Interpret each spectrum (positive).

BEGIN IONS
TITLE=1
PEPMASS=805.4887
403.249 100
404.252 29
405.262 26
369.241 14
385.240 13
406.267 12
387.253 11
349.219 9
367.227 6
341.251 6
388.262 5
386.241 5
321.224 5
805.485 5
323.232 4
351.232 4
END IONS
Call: Ion formula probably C48H69O10+. Another ion of the same compound would help confirm this. (p = 0.53). Elutes at 4.0 min.
Peak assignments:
  351.232 C24H31O2+
  367.227 C24H31O3+
  369.241 C24H33O3+
  387.253 C24H35O4+
  403.249 C24H35O5+
  405.262 C24H37O5+

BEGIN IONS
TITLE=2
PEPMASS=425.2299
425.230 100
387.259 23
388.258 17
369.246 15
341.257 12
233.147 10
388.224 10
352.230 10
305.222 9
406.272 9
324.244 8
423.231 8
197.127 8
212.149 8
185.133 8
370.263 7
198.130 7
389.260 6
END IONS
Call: Ion formula C24H34NaO5+; adduct and structure open. Another ion of the same compound would help confirm this. Elutes at 4.0 min.

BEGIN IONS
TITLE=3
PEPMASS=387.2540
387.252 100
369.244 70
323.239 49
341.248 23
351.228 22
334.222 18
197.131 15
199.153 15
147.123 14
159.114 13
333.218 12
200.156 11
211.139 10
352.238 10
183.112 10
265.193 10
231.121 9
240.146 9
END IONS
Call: Ion formula C24H35O4+; adduct and structure open. This scan alone may not settle the call. Elutes at 4.0 min.

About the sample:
Organism or sample type: Homo sapiens
Acquired on: maXis
Study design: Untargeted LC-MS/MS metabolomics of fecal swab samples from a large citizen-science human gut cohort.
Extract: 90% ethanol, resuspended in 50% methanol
Material: feces
Clinical group: healthy
Title: AmericanGut3K dataset
